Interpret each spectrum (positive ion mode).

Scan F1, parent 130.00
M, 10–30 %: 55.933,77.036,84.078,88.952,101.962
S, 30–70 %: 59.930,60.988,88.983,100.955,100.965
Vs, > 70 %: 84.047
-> Likely inorganic or metal-containing ion. A better scan would help confirm this. Retention time: 577 s.

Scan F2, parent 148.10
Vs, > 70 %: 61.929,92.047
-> Likely inorganic or metal-containing ion. A better scan would help confirm this. Retention time: 578 s.

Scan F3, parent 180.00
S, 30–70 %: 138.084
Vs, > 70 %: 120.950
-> Likely inorganic or metal-containing ion. A better scan would help confirm this. Retention time: 572 s.

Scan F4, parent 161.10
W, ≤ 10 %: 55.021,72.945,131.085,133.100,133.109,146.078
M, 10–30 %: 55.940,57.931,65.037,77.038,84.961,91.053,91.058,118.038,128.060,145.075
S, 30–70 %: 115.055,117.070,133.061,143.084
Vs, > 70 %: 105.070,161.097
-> Likely inorganic or metal-containing ion. A better scan would help confirm this. Retention time: 574 s.

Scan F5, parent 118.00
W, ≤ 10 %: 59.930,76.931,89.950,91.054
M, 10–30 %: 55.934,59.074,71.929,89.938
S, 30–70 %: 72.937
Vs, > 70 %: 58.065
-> Likely inorganic or metal-containing ion. Retention time: 558 s.

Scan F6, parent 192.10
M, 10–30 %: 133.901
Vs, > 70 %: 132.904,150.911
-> Likely inorganic or metal-containing ion. A better scan would help confirm this. Retention time: 576 s.

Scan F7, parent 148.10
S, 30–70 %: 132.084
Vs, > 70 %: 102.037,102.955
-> Likely inorganic or metal-containing ion. A better scan would help confirm this. Retention time: 571 s.

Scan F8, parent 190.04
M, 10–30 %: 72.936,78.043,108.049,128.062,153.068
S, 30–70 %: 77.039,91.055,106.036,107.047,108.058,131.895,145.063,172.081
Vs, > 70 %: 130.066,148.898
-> Likely inorganic or metal-containing ion. A better scan would help confirm this. Retention time: 573 s.

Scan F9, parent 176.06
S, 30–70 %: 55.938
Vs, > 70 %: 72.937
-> Likely inorganic or metal-containing ion. A better scan would help confirm this. Retention time: 562 s.

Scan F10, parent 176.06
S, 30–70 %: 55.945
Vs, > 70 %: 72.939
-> Likely inorganic or metal-containing ion. A better scan would help confirm this. Retention time: 573 s.

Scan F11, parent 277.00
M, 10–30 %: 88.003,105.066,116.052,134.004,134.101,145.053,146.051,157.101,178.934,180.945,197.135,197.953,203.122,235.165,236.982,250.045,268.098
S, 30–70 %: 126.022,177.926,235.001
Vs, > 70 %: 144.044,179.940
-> Likely inorganic or metal-containing ion. A better scan would help confirm this. Retention time: 561 s.

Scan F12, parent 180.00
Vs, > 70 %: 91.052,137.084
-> Likely inorganic or metal-containing ion. A better scan would help confirm this. Retention time: 567 s.

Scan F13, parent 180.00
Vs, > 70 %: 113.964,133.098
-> Likely inorganic or metal-containing ion. A better scan would help confirm this. Retention time: 569 s.

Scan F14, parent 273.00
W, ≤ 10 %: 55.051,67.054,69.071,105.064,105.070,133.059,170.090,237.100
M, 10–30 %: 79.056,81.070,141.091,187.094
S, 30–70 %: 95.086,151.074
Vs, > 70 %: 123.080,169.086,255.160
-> Likely inorganic or metal-containing ion. A better scan would help confirm this. Retention time: 565 s.

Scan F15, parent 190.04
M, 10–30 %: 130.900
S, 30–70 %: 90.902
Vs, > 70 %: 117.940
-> Likely inorganic or metal-containing ion. A better scan would help confirm this. Retention time: 576 s.

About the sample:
Source: Mus musculus
MS platform: ABI Sciex 5600 TripleTOF
Treatment: none (chow diet)
Material: serum
Genotype: Ahr knockout (Ahr-/-)
Sample: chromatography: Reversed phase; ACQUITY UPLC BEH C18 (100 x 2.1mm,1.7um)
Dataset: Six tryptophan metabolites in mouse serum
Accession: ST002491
